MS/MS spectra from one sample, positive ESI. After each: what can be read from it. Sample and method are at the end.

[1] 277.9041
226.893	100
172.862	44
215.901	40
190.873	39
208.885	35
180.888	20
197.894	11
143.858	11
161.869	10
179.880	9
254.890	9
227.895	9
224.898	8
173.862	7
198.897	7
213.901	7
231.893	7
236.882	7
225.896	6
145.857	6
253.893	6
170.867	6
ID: Likely inorganic or metal-containing ion. RT 12.4 min.

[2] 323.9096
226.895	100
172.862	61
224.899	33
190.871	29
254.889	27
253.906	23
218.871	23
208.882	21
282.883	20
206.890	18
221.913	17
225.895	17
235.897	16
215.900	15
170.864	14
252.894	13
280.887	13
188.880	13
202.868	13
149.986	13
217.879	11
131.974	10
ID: Likely inorganic or metal-containing ion. RT 12.4 min.

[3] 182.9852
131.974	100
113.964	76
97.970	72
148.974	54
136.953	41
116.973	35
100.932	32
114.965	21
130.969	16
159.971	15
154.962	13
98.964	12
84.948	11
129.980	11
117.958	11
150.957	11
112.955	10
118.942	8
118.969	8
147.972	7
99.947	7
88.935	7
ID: Likely inorganic or metal-containing ion. RT 12.4 min.

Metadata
Organism: Mus musculus
MS platform: impact
Material: caecum tissue
Method: C18 RP-UHPLC, Bruker Maxis Impact, positive ESI
Health: healthy
Extract: methanol-water (1:1)
Study: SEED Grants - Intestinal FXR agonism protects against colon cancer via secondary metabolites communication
